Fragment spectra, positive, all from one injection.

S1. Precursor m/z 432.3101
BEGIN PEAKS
107.0837: I = 17
133.0989: I = 22
135.1173: I = 31 "C10H15+"
147.1157: I = 30
149.1345: I = 32
159.1173: I = 30 "C12H15+"
161.1332: I = 21 "C12H17+"
175.1483: I = 39 "C13H19+"
177.1272: I = 47 "C12H17O+"
189.1644: I = 31 "C14H21+"
201.1642: I = 74 "C15H21+"
215.1804: I = 49 "C16H23+"
229.1608: I = 19
321.2567: I = 45 "C24H33+"
339.2672: I = 72 "C24H35O+ loss of C2H7NO3"
340.2697: I = 24
356.2933: I = 100 "C24H38NO+ loss of C2H4O3"
357.2978: I = 36
END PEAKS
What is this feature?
Tentatively Glycoursodeoxycholic acid, CC(CCC(=O)NCC(=O)O)C1CCC2C3C(O)CC4CC(O)CCC4(C)C3CCC12C or a related isomer (C26H43NO5, [M+H-H2O]+). Likely class: Steroids and steroid derivatives. (p = 0.66). Elutes at 304 s.

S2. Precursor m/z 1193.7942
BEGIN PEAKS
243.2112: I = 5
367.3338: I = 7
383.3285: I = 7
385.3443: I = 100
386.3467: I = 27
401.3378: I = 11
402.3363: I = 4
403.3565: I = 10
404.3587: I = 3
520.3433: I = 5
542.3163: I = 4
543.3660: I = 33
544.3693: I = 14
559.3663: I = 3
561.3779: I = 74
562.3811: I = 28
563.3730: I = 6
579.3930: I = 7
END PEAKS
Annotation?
Ion formula probably C66H113O18+. Another ion of the same compound would help confirm this. Much of the strong signal is not assigned to this ion. Elutes at 344 s.

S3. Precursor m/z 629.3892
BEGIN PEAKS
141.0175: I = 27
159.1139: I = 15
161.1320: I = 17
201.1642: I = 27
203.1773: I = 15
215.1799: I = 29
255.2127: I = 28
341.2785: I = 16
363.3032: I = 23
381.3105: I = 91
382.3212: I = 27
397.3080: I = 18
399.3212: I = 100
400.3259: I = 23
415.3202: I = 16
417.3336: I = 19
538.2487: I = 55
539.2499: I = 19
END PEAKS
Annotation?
Ion formula probably C33H57O11+. This scan alone may not settle the call. Much of the strong signal is not assigned to this ion. Elutes at 285 s.

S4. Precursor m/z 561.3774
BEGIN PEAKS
95.0853: I = 21 "C7H11+"
107.0856: I = 18 "C8H11+"
135.1165: I = 25 "C10H15+"
141.0181: I = 100 "C6H5O4+"
161.1321: I = 29 "C12H17+"
175.1467: I = 23
189.1598: I = 24
201.1648: I = 52 "C15H21+"
203.1799: I = 48 "C15H23+"
215.1793: I = 80 "C16H23+"
243.2102: I = 27 "C18H27+"
255.2129: I = 24
257.2270: I = 36 "C19H29+"
283.2386: I = 19
367.3337: I = 39
385.3459: I = 76 "C27H45O+"
386.3485: I = 29
543.3712: I = 19 "C33H51O6+ loss of H2O"
END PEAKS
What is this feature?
Ion formula probably C33H53O7+. (p = 0.53). Elutes at 341 s.

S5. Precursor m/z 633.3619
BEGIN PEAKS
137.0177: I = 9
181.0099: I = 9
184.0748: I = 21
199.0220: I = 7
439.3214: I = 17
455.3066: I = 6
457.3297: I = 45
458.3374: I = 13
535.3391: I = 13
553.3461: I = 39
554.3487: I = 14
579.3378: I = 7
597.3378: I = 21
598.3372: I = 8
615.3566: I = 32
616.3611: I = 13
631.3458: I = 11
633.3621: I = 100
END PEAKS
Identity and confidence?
Neutral losses: C6H8O6 to 457.3297. Elutes at 338 s.

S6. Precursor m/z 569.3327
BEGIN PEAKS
147.1166: I = 10 "C11H15+"
161.1327: I = 21 "C12H17+"
163.1496: I = 9
175.1499: I = 9
201.1656: I = 32
211.1477: I = 9 "C16H19+"
215.1797: I = 18 "C16H23+"
231.0505: I = 14 "C9H11O7+"
321.2559: I = 27
337.2533: I = 19
339.2680: I = 54 "C24H35O+"
340.2705: I = 12
405.1943: I = 9
497.2880: I = 32 "C30H41O6+ loss of H8O4"
498.2952: I = 12 "C30H42O6+•"
515.2997: I = 100 "C30H43O7+ loss of 3 H2O"
516.3028: I = 37
533.3120: I = 13 "C30H45O8+ loss of 2 H2O"
END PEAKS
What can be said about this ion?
C30H49O10+; most likely C30H48O10 as [M+H]+. No structure assigned. (p = 0.80). Elutes at 292 s.

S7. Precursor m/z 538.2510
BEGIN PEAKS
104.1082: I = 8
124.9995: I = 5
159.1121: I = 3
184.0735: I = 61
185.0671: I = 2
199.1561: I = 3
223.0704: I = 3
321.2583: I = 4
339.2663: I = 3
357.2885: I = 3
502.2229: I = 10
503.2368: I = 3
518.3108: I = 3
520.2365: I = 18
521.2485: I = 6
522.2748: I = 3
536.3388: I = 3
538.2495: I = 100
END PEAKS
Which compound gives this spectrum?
Ranked ion formulas (unconfirmed): C27H37N3NaO7+, score 0.22. Elutes at 287 s.

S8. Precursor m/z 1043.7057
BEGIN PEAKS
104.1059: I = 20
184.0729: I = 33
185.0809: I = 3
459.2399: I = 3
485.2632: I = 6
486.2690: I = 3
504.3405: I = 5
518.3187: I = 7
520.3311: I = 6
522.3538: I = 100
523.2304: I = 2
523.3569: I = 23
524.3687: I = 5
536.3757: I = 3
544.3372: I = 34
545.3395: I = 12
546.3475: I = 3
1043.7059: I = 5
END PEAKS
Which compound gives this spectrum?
Composition C52H105N2O14P2+; not identified further. Much of the strong signal is not assigned to this ion. Elutes at 365 s.

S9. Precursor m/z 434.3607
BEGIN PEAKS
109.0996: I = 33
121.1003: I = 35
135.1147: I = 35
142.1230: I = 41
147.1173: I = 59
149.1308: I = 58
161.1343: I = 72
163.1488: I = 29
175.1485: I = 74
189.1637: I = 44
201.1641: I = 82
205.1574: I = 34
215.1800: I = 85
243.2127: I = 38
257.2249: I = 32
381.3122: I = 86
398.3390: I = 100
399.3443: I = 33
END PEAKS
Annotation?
Ion formula probably C27H48NO3+. Another ion of the same compound would help confirm this. Elutes at 350 s.

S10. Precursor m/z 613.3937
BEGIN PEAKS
109.1019: I = 10 "C8H13+"
141.0153: I = 16
184.0759: I = 10
187.1496: I = 11
189.1634: I = 12 "C14H21+"
201.1637: I = 11 "C15H21+"
213.1644: I = 10 "C16H21+"
215.1805: I = 10 "C16H23+"
253.1918: I = 14
255.2079: I = 39
271.2053: I = 10 "C19H27O+"
283.2425: I = 13 "C21H31+"
365.3178: I = 10
381.3109: I = 27
383.3296: I = 100 "C27H43O+"
384.3300: I = 27
399.3253: I = 17 "C27H43O2+"
401.3409: I = 14 "C27H45O2+"
END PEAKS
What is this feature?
C33H57O10+; most likely C33H56O10 as [M+H]+. No structure assigned. (p = 0.84). Elutes at 291 s.

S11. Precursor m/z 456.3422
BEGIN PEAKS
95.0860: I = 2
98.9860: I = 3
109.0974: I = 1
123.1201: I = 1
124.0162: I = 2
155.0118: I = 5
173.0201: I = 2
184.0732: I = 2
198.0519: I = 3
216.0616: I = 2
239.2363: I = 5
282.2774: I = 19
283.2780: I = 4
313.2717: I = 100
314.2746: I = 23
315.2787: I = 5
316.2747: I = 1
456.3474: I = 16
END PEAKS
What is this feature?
Ion formula probably C27H47NNaO3+. Another ion of the same compound would help confirm this. Elutes at 351 s.

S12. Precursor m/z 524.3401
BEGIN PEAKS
121.1016: I = 22 "C9H13+"
126.0216: I = 46 "C2H8NO3S+"
147.1167: I = 35 "C11H15+"
159.1158: I = 27
161.1324: I = 46 "C12H17+"
163.1465: I = 28
175.1485: I = 42 "C13H19+"
184.0755: I = 21 "C12H10NO+"
189.1658: I = 37
201.1635: I = 100 "C15H21+"
203.1790: I = 21 "C15H23+"
215.1797: I = 70 "C16H23+"
229.1958: I = 21 "C17H25+"
250.1105: I = 41 "C10H20NO4S+"
381.3115: I = 55
382.3179: I = 22
506.3322: I = 84 "C29H48NO4S+ loss of H2O"
507.3310: I = 22
END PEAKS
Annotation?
Tentatively 3alpha,7alpha-dihydroxy-5beta-cholestan-26-oyl taurine, CC(CCCC(C)C1CCC2C3C(O)CC4CC(O)CCC4(C)C3CCC12C)C(=O)NCCS(=O)(=O)O or a related isomer (C29H51NO6S, [M+H-H2O]+). (p = 0.51). Elutes at 321 s.
Chance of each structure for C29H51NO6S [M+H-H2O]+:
- 3alpha,7alpha-dihydroxy-5beta-cholestan-26-oyl taurine, CC(CCCC(C)C1CCC2C3C(O)CC4CC(O)CCC4(C)C3CCC12C)C(=O)NCCS(=O)(=O)O: 0.41
- something else: 0.59

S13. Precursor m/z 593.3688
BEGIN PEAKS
109.0995: I = 28
135.1190: I = 50
159.1170: I = 30 "C12H15+"
161.1354: I = 45
173.1317: I = 24 "C13H17+"
175.1471: I = 28
184.0723: I = 26 "C9H12O4+•"
201.1633: I = 44 "C15H21+"
203.1790: I = 36 "C15H23+"
215.1798: I = 38 "C16H23+"
255.2101: I = 51 "C19H27+"
257.2278: I = 28 "C19H29+"
365.3199: I = 47 "C27H41+"
381.3137: I = 62 "C27H41O+"
383.3198: I = 27
399.3242: I = 31 "C27H43O2+"
557.3449: I = 100 "C33H49O7+ loss of 2 H2O"
558.3516: I = 56
END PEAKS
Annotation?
Ion formula probably C33H53O9+. This scan alone may not settle the call. (p = 0.77). Elutes at 337 s.

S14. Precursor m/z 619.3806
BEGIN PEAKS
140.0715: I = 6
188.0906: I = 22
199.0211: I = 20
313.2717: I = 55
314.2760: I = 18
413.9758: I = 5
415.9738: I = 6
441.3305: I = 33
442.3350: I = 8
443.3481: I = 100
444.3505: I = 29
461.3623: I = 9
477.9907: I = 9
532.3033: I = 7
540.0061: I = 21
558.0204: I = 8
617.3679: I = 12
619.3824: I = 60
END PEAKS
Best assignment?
Ion formula probably C35H55O9+. This scan alone may not settle the call. Elutes at 344 s.

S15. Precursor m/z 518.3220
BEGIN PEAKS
104.1069: I = 19 "C5H14NO+"
105.1126: I = 1
125.0012: I = 4
146.9810: I = 5
181.0270: I = 1
184.0736: I = 100 "C5H15NO4P+"
185.0766: I = 7
258.1106: I = 2
311.2572: I = 5 "C19H35O3+"
312.2639: I = 1
335.2609: I = 2
457.2319: I = 15
458.2333: I = 4
459.2405: I = 1
464.2835: I = 2
500.3052: I = 2
516.3074: I = 1
518.3190: I = 4 "C26H49NO7P+ (precursor)"
END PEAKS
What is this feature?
Probably LPC 18:3, C26H48NO7P, as [M+H]+. (p = 0.82). Elutes at 333 s.

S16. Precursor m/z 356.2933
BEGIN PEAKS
107.0844: I = 44
119.0865: I = 52 "C9H11+"
133.1026: I = 67
135.1182: I = 58
145.1011: I = 44 "C11H13+"
147.1164: I = 76 "C11H15+"
149.1318: I = 52 "C11H17+"
159.1183: I = 62
161.1319: I = 71 "C12H17+"
175.1480: I = 52 "C13H19+"
177.1269: I = 70 "C12H17O+"
185.1330: I = 43 "C14H17+"
187.1501: I = 63
189.1618: I = 45
201.1627: I = 100 "C15H21+"
215.1788: I = 87 "C16H23+"
321.2564: I = 49 "C24H33+ loss of H2O + NH3"
339.2709: I = 59
END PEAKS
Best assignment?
C24H38NO+; most likely C24H41NO3 as [M+H-2H2O]+. No structure assigned. (p = 0.77). Elutes at 307 s.
Chance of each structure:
- CC(CCC(N)=O)C1CCC2C3C(O)CC4CC(O)CCC4(C)C3CCC12C as [M+H-2H2O]+: 0.16
- CC(CCC(N)=O)C1CCC2C3CC(O)C4CC(O)CCC4(C)C3CCC12C as [M+H-2H2O]+ (in silico): 0.11
- CC(CCC(N)=O)C1CCC2C3=CCC4CC(O)CCC4(C)C3CCC21C as [M+H-H2O]+: 0.10
- something else: 0.63

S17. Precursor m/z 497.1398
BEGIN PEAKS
126.0227: I = 10
135.1168: I = 7 "C10H15+"
147.1162: I = 9 "C11H15+"
149.0237: I = 14 "C8H5O3+"
161.1304: I = 9
175.1453: I = 7
177.1264: I = 8 "C12H17O+"
184.0733: I = 21 "C9H12O4+•"
193.0498: I = 90 "C10H9O4+"
194.0505: I = 13
201.1633: I = 23 "C15H21+"
208.0607: I = 12
215.1787: I = 11 "C16H23+"
251.0919: I = 100 "C13H15O5+"
252.0947: I = 17
339.2700: I = 16
464.2854: I = 23
497.1406: I = 58 "C24H26NaO10+ (precursor)"
END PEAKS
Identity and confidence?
Ion formula probably C24H26NaO10+. (p = 0.53). Elutes at 315 s.
Chance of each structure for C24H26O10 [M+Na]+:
- CC(O)COC(=O)c1ccc(C(=O)OCCOC(=O)c2ccc(C(=O)OCC(C)O)cc2)cc1: 0.10
- O=C(OCCCO)c1ccc(C(=O)OCCOC(=O)c2ccc(C(=O)OCCCO)cc2)cc1 (in silico): 0.04
- O=C(OCCCO)c1ccccc1C(=O)OCCOC(=O)c1ccccc1C(=O)OCCCO (in silico): 0.03
- something else: 0.83

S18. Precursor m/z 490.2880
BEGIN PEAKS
104.1086: I = 70
119.0882: I = 31
145.1039: I = 32
146.9847: I = 56 "C4H4O4P+"
157.1002: I = 31
159.1159: I = 55
161.1303: I = 37
171.1167: I = 39 "C13H15+"
173.1345: I = 70
175.1472: I = 53 "C13H19+"
184.0723: I = 100
199.1504: I = 41
201.1593: I = 27
213.1642: I = 26 "C16H21+"
285.2415: I = 49 "C17H33O3+"
431.2178: I = 96 "C19H37NaO7P+ loss of C3H9N"
432.2187: I = 26
470.3371: I = 26
END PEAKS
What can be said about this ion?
Ion formula probably C22H46NNaO7P+. (p = 0.70). Elutes at 325 s.

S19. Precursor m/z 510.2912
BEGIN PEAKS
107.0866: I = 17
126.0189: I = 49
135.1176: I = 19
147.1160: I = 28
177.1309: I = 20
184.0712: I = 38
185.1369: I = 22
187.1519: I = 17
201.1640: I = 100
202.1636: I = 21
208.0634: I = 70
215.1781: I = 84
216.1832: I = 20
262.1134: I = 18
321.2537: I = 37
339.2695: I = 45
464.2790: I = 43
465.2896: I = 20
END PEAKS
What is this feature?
Fragments with one fitting formula: 135.1176 C10H15+, 126.0189 C5H4NO3+. Elutes at 316 s.

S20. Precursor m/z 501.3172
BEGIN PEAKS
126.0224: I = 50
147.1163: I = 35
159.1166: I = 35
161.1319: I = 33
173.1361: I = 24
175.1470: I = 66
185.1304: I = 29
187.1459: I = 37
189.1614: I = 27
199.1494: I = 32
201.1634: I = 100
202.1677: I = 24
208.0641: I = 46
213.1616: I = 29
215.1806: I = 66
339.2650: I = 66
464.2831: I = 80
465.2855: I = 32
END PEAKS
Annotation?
Neutral losses: C6H10O5 to 339.2650. Fragments with one fitting formula: 161.1319 C12H17+, 159.1166 C12H15+, 147.1163 C11H15+. Elutes at 318 s.

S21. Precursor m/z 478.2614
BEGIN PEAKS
126.0220: I = 64 "C2H8NO3S+"
147.1176: I = 31 "C11H15+"
175.1494: I = 44
185.1350: I = 38 "C11H21S+"
199.1523: I = 50 "C12H23S+"
208.0632: I = 33 "C7H14NO4S+"
211.1460: I = 39
213.1635: I = 59 "C16H21+"
215.1826: I = 54 "C13H27S+"
217.1540: I = 46
227.1805: I = 31 "C17H23+"
239.1789: I = 56 "C18H23+"
321.2584: I = 100 "C24H33+"
322.2534: I = 40 "C23H32N+"
339.2659: I = 86
353.2489: I = 65 "C24H33O2+"
419.3173: I = 61
464.2918: I = 31
END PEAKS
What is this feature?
Ion formula probably C26H40NO5S+. (p = 0.56). Elutes at 285 s.

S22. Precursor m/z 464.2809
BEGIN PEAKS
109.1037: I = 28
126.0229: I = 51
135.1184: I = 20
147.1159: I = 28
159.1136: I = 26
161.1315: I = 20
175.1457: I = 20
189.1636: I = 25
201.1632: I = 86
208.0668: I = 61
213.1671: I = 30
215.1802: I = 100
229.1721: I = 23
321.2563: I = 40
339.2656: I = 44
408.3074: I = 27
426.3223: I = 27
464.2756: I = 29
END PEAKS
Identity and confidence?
Composition C26H42NO4S+; not identified further. Elutes at 316 s.

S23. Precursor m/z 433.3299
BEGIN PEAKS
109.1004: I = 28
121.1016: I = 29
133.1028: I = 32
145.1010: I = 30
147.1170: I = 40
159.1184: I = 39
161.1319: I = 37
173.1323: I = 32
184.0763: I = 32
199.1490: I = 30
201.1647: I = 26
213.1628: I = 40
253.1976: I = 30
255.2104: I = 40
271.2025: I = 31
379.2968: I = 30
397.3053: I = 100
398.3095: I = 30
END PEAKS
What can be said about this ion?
Fragments with one fitting formula: 173.1323 C13H17+, 161.1319 C12H17+, 147.1170 C11H15+, 145.1010 C11H13+, 121.1016 C9H13+, 109.1004 C8H13+. Elutes at 367 s.

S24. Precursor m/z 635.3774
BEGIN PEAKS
149.1349: I = 2
175.1417: I = 2
184.0676: I = 4
199.0255: I = 7
217.0324: I = 12 "C6H10NaO7+"
384.3267: I = 2
441.3298: I = 7
442.3275: I = 3
457.3279: I = 25 "C27H46NaO4+"
458.3248: I = 6
459.2179: I = 2
459.3428: I = 100 "C27H48NaO4+"
460.3474: I = 30
461.3542: I = 4
477.3476: I = 3
596.2853: I = 2
633.3672: I = 7
635.3734: I = 35 "C33H56NaO10+ (precursor)"
END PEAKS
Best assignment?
C33H56NaO10+; most likely C33H56O10 as [M+Na]+. No structure assigned. Another ion of the same compound would help confirm this. (p = 0.70). Elutes at 310 s.

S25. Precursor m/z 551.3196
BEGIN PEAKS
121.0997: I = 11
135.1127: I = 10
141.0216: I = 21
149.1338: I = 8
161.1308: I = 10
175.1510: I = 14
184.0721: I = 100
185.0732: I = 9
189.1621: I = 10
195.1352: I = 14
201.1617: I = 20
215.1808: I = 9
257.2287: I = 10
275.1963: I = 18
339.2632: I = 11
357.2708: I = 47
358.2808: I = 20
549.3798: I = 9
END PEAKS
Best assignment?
Fragments with one fitting formula: 135.1127 C5H15N2O2+. Elutes at 298 s.

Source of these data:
Source given for the study: animalia
Instrument: maXis
Preparation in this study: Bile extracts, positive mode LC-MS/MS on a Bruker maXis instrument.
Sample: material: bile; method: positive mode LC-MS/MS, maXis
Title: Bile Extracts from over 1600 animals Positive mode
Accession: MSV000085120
